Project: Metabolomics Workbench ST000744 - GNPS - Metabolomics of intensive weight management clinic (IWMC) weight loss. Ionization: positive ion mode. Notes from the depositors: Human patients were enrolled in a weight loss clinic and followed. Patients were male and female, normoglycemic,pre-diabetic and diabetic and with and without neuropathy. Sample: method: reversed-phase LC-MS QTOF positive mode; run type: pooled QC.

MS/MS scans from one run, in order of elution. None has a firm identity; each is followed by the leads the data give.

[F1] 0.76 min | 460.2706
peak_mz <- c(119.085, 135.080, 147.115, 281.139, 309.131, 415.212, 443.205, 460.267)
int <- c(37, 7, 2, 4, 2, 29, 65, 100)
assignment <- c("C9H11+", "C9H11O+", NA, "C15H21O5+", NA, "C24H31O6+", NA, "C26H38NO6+ precursor")
Call: Tentative composition C26H38NO6+. (p = 0.59)

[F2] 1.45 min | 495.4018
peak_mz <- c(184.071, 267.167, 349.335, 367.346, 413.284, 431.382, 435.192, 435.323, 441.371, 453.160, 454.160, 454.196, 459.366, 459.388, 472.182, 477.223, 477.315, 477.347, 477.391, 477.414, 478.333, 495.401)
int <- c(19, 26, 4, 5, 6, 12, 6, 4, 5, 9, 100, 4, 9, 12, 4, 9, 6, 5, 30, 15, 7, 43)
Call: Losses from the precursor: H2O to 477.391, CH2O2 + H2O to 431.382.

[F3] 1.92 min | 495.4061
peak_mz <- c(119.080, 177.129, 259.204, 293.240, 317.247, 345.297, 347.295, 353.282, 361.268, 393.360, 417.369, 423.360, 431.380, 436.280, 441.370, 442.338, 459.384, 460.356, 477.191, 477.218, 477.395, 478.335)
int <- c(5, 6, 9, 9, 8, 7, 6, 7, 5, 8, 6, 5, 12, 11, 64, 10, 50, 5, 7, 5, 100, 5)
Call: Tentative formulas, best first: C30H55O5+, score 0.95. The first would be C30H54O5 as [M+H]+. If C30H55O5+: main product ions: 477.395 C30H53O4+, 459.384 C30H51O3+, 441.370 C30H49O2+, 423.360 C30H47O+, 417.369 C28H49O2+, 347.295 C23H39O2+, 345.297 C20H41O4+, 259.204 C18H27O+. Losses from the precursor: H2O to 477.395, 2 H2O to 459.384.

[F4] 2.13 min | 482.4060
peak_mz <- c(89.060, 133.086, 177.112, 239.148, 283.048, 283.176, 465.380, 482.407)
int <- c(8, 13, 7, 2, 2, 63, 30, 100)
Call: Tentative composition C25H56NO7+. This spectrum alone may not be enough to confirm it.

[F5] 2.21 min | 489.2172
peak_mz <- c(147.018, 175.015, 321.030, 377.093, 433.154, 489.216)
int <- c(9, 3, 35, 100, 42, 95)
assignment <- c(NA, NA, NA, "C15H23O7P2+", "C19H31O7P2+", "C23H39O7P2+ precursor")
Call: Tentative composition C23H39O7P2+. Another ion of the same compound would help confirm this. (p = 0.72)

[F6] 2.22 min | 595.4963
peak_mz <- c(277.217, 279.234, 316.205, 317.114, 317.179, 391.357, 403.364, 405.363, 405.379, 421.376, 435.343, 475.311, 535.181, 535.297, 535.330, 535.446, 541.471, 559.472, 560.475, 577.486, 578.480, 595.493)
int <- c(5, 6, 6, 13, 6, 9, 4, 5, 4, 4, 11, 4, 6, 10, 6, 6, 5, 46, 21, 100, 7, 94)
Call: Tentative composition C36H67O6+. A better scan would help confirm this.

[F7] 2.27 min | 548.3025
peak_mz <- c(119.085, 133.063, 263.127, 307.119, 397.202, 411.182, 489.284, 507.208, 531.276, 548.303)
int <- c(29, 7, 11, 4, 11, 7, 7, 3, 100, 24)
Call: Ion C33H42NO6+, likely [M+NH4]+ of C33H38O6; structure open.

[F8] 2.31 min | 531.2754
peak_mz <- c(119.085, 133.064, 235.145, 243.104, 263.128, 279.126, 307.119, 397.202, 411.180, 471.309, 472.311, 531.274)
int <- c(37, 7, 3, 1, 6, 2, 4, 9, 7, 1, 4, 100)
assignment <- c("C9H11+", "C9H9O+", NA, NA, "C15H19O4+", NA, NA, "C24H29O5+", "C24H27O6+", NA, NA, "C33H39O6+ precursor")
Call: Tentative composition C33H39O6+. Another ion of the same compound would help confirm this. (p = 0.87)

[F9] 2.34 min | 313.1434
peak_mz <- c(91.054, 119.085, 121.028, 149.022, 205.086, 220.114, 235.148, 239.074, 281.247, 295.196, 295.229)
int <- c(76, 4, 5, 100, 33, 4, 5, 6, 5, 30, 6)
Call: Tentative formulas, best first: C19H21O4+, score 0.87. The first would be C19H20O4 as [M+H]+. If C19H21O4+: main product ions: 235.148 C18H19+, 205.086 C12H13O3+, 149.022 C8H5O3+, 121.028 C7H5O2+, 119.085 C9H11+, 91.054 C7H7+.

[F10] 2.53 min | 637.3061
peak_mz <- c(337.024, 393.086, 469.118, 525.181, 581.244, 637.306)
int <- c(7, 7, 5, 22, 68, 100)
assignment <- c(NA, "C15H23O8P2+", "C21H27O8P2+", "C25H35O8P2+", "C29H43O8P2+", "C33H51O8P2+ precursor")
Call: Tentative composition C33H51O8P2+. Another ion of the same compound would help confirm this. (p = 0.76)

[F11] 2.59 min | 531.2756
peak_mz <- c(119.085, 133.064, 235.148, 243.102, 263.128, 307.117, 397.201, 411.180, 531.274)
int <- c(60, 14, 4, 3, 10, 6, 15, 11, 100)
assignment <- c("C9H11+", "C9H9O+", "C18H19+", "C15H15O3+", "C15H19O4+", "C16H19O6+", "C24H29O5+", "C24H27O6+", "C33H39O6+ precursor")
Call: Tentative composition C33H39O6+. Another ion of the same compound would help confirm this. (p = 0.63)

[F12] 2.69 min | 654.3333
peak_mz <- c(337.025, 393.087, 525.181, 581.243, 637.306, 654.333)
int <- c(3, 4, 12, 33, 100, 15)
assignment <- c(NA, NA, "C25H35O8P2+", "C29H43O8P2+", "C33H51O8P2+", "C33H54NO8P2+ precursor")
Call: Tentatively CC(C)(C)c1ccc(OP2(=O)OCC3(CO2)COP(=O)(Oc2ccc(C(C)(C)C)cc2C(C)(C)C)OC3)c(C(C)(C)C)c1 (C33H50O8P2, [M+NH4]+). (p = 0.63).
Possible structures for C33H50O8P2 [M+NH4]+ (probability): CC(C)(C)c1ccc(OP2(=O)OCC3(CO2)COP(=O)(Oc2ccc(C(C)(C)C)cc2C(C)(C)C)OC3)c(C(C)(C)C)c1, p=0.63 | none of these, p=0.37

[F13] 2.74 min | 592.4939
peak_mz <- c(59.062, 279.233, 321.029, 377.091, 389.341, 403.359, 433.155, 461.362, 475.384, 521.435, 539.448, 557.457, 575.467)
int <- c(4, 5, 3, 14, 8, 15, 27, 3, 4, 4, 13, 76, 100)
assignment <- c(NA, "C18H31O2+", NA, NA, "C26H45O2+", NA, NA, NA, NA, "C36H57O2+", NA, "C36H61O4+", "C36H63O5+")
Call: Ion C36H66NO5+, likely [M+NH4]+ of C36H62O5; structure open. (p = 0.84)

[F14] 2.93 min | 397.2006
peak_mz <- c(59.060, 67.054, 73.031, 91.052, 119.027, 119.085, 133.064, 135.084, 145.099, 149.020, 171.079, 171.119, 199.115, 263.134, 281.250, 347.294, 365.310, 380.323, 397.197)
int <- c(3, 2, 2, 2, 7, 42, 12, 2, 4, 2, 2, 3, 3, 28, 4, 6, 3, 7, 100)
assignment <- c(NA, "C5H7+", NA, NA, NA, "C9H11+", "C9H9O+", NA, NA, NA, "C12H11O+", NA, NA, NA, NA, NA, NA, NA, "C24H29O5+ precursor")
Call: Ion C24H29O5+, likely [M+H]+ of C24H28O5; structure open. A better scan would help confirm this. (p = 0.77).
Possible structures for C24H30O6 [M+H-H2O]+ (probability): Dimethyldibenzylidene sorbitol, Cc1ccc(C2OC3COC(c4ccc(C)c(C)c4)OC3C(C(O)CO)O2)cc1C, p=0.17 | Cc1ccc(C)c(C2OC3COC(c4cc(C)ccc4C)OC3C(C(O)CO)O2)c1, p=0.04 | none of these, p=0.79

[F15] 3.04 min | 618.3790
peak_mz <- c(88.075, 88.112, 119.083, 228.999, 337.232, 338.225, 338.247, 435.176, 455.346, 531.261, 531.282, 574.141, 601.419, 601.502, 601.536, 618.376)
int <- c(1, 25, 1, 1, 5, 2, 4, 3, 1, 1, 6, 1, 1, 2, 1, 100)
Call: Low-mass fragments fit 88.112 C5H14N+, 88.075 C4H10NO+.

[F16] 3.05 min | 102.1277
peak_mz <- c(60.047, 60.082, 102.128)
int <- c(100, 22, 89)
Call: Tentative composition C6H16N+.

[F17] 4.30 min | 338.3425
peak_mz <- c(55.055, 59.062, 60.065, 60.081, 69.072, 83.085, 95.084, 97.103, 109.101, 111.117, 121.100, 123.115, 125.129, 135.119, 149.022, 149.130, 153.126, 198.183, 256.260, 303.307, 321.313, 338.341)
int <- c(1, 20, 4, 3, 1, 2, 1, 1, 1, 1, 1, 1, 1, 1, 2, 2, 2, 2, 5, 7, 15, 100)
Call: Composition C22H44NO+; not identified further. A better scan would help confirm this.

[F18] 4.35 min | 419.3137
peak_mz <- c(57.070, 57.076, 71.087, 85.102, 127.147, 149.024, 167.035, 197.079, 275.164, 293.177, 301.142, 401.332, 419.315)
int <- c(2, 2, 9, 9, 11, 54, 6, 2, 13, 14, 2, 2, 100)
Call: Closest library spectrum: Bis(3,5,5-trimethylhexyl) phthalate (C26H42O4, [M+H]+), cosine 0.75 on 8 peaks; too weak to name it. Low-mass fragments fit 127.147 C9H19+.

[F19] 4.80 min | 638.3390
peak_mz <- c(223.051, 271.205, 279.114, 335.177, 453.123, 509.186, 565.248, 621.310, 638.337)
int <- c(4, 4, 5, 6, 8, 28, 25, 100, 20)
assignment <- c("C11H12O3P+", NA, NA, NA, "C21H27O7P2+", "C25H35O7P2+", "C29H43O7P2+", "C33H51O7P2+", "C33H54NO7P2+ precursor")
Call: Tentative composition C33H54NO7P2+. (p = 0.59).
Possible structures for C33H50O7P2 [M+NH4]+ (probability): CC(C)(C)c1ccc(OP2OCC3(CO2)COP(=O)(Oc2ccc(C(C)(C)C)cc2C(C)(C)C)OC3)c(C(C)(C)C)c1, p=0.39 | none of these, p=0.61

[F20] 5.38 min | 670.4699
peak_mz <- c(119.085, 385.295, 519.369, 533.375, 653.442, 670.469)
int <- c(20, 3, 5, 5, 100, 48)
assignment <- c("C9H11+", NA, NA, NA, "C40H61O7+", "C40H64NO7+ precursor")
Call: Ion C40H64NO7+, likely [M+NH4]+ of C40H60O7; structure open. (p = 0.79).
Possible structures for C40H60O7 [M+NH4]+ (probability): CCCCCCCCCCCCCCCCCC(=O)OCC(O)C1OC(c2ccc(C)cc2)OC2COC(c3ccc(C)cc3)OC21, p=0.30 | CCCCCCCCCCCCCCCCCC(=O)OCC(O)C1OC(c2ccc(C)c(C)c2)OC2COC(c3ccccc3)OC21 (in silico), p=0.03 | CCCCCCCCCCCCCCCC(=O)OCC(O)C1OC(c2ccc(CC)cc2)OC2COC(c3ccc(CC)cc3)OC21 (in silico), p=0.03 | none of these, p=0.64

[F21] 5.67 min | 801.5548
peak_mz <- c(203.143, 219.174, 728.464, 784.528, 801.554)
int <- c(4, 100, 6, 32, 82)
assignment <- c("C14H19O+", "C15H23O+", "C44H62N3O6+", "C48H70N3O6+", "C48H73N4O6+ precursor")
Call: Tentatively Irganox 3114, CC(C)(C)c1cc(Cn2c(=O)n(Cc3cc(C(C)(C)C)c(O)c(C(C)(C)C)c3)c(=O)n(Cc3cc(C(C)(C)C)c(O)c(C(C)(C)C)c3)c2=O)cc(C(C)(C)C)c1O (C48H69N3O6, [M+NH4]+). Likely class: Benzene and substituted derivatives. (p = 0.66).
Possible structures for C48H69N3O6 [M+NH4]+ (probability): Irganox 3114, CC(C)(C)c1cc(Cn2c(=O)n(Cc3cc(C(C)(C)C)c(O)c(C(C)(C)C)c3)c(=O)n(Cc3cc(C(C)(C)C)c(O)c(C(C)(C)C)c3)c2=O)cc(C(C)(C)C)c1O, p=0.66 | none of these, p=0.34

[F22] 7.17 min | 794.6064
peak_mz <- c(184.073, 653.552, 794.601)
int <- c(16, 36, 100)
assignment <- c("C5H15NO4P+", "C43H73O4+", "C46H85NO7P+ precursor")
Call: Ion C46H85NO7P+, likely [M+H]+ of C46H84NO7P; structure open. Likely class: Glycerophospholipids. (p = 0.82)
